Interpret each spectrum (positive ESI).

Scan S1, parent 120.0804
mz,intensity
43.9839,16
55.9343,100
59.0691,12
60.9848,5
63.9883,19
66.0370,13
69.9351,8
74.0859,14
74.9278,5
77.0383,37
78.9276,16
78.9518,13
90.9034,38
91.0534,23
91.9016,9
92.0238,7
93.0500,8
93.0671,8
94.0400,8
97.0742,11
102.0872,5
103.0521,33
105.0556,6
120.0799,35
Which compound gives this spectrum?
Fragments with one fitting formula: 91.0534 C7H7+, 77.0383 C6H5+. No confident formula. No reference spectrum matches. RT = 148 s

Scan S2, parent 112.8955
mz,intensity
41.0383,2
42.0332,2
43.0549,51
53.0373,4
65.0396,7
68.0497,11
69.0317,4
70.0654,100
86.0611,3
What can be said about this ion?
No confident formula. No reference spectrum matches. RT = 44 s

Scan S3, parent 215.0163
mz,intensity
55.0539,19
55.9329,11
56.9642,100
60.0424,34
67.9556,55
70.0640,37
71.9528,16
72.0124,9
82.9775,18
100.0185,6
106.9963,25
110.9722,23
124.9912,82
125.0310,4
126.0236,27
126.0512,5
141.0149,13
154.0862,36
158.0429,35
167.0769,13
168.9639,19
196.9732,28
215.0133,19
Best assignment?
Neutral losses: C2H2O3 to 141.0149. No confident formula. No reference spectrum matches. RT = 68 s

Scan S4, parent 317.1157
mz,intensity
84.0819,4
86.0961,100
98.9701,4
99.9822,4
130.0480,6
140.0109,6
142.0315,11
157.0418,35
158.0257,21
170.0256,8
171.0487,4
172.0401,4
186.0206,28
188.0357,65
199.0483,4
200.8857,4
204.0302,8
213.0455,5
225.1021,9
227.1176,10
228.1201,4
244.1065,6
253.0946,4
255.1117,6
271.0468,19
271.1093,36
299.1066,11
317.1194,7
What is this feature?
Neutral losses: CH2O2 to 271.1093. Fragments with one fitting formula: 86.0961 C5H12N+. No confident formula. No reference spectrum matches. RT = 124 s

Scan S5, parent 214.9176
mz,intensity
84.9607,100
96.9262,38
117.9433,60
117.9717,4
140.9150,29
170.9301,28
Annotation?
Likely inorganic or metal-containing ion. RT = 38 s

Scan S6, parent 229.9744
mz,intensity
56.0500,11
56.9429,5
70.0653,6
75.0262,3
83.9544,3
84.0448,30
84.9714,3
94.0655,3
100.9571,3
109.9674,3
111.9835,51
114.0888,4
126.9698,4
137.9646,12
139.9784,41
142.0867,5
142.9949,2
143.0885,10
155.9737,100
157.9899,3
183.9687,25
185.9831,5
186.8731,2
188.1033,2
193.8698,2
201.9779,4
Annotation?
Likely inorganic or metal-containing ion. RT = 92 s

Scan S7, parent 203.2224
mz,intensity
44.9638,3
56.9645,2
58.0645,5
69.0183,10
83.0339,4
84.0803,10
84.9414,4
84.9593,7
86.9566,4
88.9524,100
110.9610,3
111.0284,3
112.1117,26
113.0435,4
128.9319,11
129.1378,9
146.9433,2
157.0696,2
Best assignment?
Ion formula probably C10H27N4+. The call may need more than this one scan. Some main peaks are unassigned, so the spectrum may be mixed. RT = 34 s

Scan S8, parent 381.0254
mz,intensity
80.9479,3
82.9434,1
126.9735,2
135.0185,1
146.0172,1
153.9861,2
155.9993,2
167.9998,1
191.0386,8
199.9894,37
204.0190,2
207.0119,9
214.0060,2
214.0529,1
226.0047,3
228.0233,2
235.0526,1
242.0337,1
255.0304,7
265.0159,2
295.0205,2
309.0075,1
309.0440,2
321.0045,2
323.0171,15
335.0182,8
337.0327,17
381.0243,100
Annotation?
Ion formula probably C14H10ClF4N2O4+. RT = 42 s.
Possible structures for C14H9ClF4N2O4 [M+H]+ (probability): 0.22 flufenpyr, Cc1c(C(F)(F)F)cnn(-c2cc(OCC(=O)O)c(Cl)cc2F)c1=O; 0.78 other
Annotated peaks: 214.0060 C9H6ClFNO2+; 226.0047 C8H5ClF4N+; 265.0159 C12H7ClFN2O2+; 321.0045 C12H6ClF4N2O2+; 323.0171 C12H9ClF3NO4+•; 381.0243 precursor

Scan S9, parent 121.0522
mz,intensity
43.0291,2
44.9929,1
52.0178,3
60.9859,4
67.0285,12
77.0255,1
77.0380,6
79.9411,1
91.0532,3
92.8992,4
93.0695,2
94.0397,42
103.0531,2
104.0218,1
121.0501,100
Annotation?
Fragments with one fitting formula: 94.0397 C4H4N3+, 77.0380 C6H5+, 67.0285 C3H3N2+, 52.0178 C3H2N+. No confident formula. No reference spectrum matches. RT = 113 s

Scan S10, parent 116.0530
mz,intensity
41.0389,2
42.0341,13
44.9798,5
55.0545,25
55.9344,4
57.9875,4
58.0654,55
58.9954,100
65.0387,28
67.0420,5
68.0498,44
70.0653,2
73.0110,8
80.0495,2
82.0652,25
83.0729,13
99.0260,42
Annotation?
C5H10NS+; most likely C5H9NS as [M+H]+. No structure assigned. RT = 152 s.
Annotated peaks: 42.0341 C2H4N+; 44.9798 CHS+; 55.0545 C4H7+; 58.0654 C3H8N+; 58.9954 C2H3S+; 65.0387 C5H5+; 68.0498 C4H6N+; 73.0110 C3H5S+; 82.0652 C5H8N+; 99.0260 C5H7S+

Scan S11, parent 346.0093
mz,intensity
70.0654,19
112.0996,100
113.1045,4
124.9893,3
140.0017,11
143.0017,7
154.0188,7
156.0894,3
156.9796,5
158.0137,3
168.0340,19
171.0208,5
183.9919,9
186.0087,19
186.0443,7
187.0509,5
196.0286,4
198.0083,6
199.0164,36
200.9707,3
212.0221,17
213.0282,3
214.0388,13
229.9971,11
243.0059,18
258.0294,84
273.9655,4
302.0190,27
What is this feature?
Neutral losses: CO2 to 302.0190. Fragments with one fitting formula: 70.0654 C4H8N+. No confident formula. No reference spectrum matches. RT = 63 s

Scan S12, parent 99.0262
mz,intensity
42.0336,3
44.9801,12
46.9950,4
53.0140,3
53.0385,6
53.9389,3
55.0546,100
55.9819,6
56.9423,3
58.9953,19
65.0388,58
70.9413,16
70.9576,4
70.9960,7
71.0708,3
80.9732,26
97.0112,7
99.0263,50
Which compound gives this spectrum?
Ion formula probably C5H7S+. Another ion of the same compound would help confirm this. RT = 156 s.
Annotated peaks: 44.9801 CHS+; 46.9950 CH3S+; 53.0385 C4H5+; 55.0546 C4H7+; 58.9953 C2H3S+; 65.0388 C5H5+; 99.0263 precursor

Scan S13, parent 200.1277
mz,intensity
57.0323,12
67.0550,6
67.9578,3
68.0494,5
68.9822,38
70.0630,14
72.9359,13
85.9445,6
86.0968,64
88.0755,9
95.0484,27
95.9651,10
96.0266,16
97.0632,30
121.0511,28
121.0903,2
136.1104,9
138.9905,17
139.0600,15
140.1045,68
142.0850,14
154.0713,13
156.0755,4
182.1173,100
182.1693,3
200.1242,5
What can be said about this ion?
Ion formula C10H18NO3+; adduct and structure open. RT = 121 s

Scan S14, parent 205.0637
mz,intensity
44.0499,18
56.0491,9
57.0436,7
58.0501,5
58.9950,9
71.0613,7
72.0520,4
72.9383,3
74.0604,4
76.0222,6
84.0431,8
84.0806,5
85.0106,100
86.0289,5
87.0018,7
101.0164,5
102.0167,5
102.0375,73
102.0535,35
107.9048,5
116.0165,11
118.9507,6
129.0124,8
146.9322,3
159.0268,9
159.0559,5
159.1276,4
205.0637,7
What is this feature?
C7H13N2O3S+; most likely C7H12N2O3S as [M+H]+. No structure assigned. Class: Carboxylic acids and derivatives. RT = 131 s.
Possible structures for C7H12N2O3S [M+H]+ (probability): 0.23 2-[(2-methyl-1,3-thiazolidine-4-carbonyl)amino]acetic acid, CC1NC(C(=O)NCC(=O)O)CS1; 0.04 C=CSCC(N)C(=O)NCC(=O)O (in silico); 0.73 other
Annotated peaks: 44.0499 C2H6N+; 56.0491 C3H6N+; 58.9950 C2H3S+; 76.0222 C2H6NS+; 84.0806 C5H10N+; 85.0106 C4H5S+; 87.0018 C2H3N2S+; 101.0164 C3H5N2S+; 102.0375 C4H8NS+; 116.0165 C4H6NOS+; 129.0124 C4H5N2OS+; 205.0637 precursor

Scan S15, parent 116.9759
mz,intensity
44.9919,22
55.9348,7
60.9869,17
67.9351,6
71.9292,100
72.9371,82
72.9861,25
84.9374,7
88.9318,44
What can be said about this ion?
Likely inorganic or metal-containing ion. RT = 140 s

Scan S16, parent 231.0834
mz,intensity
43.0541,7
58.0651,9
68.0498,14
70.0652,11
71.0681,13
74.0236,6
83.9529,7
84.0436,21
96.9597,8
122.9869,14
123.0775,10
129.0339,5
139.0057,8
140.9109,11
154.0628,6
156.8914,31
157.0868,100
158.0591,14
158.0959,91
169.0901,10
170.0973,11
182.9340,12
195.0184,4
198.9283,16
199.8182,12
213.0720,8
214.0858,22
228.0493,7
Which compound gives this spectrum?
Fragments with one fitting formula: 158.0959 C11H12N+, 84.0436 C4H6NO+, 74.0236 C2H4NO2+, 70.0652 C4H8N+, 58.0651 C3H8N+, 43.0541 C3H7+. No confident formula. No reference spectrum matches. RT = 129 s

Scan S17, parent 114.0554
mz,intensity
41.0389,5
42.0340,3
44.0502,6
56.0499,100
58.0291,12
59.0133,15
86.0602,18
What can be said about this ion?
C5H8NO2+; most likely C5H7NO2 as [M+H]+. No structure assigned. RT = 55 s.
Possible structures for C5H7NO2 [M+H]+ (probability): 0.18 N-Methylsuccinimide, CN1C(=O)CCC1=O; 0.03 2-ethylidene-1,3-oxazolidin-4-one, CC=C1NC(=O)CO1; 0.79 other
Annotated peaks: 41.0389 C3H5+; 44.0502 C2H6N+; 56.0499 C3H6N+; 58.0291 C2H4NO+; 59.0133 C2H3O2+; 86.0602 C4H8NO+

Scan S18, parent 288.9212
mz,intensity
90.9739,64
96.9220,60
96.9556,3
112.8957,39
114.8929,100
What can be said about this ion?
Likely inorganic or metal-containing ion. RT = 40 s

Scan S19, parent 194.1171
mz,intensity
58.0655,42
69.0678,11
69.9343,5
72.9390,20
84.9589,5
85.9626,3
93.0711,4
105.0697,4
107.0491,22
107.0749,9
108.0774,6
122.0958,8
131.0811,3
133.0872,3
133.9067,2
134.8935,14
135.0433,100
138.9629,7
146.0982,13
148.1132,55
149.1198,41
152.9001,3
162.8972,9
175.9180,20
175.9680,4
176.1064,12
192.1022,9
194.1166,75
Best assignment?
C11H16NO2+; most likely C11H15NO2 as [M+H]+. No structure assigned. RT = 168 s.
Annotated peaks: 58.0655 C3H8N+; 105.0697 C8H9+; 107.0491 C7H7O+; 122.0958 C8H12N+; 135.0433 C8H7O2+; 149.1198 C10H15N+•; 176.1064 C11H14NO+; 194.1166 precursor

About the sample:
Species: Homo sapiens
Acquired on: 6545 Q-TOF LC/MS
Study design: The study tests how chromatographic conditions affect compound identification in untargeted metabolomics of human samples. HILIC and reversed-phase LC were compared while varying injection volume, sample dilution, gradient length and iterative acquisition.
Run details: method: reversed-phase LC; dose: 5 uL injection
Study: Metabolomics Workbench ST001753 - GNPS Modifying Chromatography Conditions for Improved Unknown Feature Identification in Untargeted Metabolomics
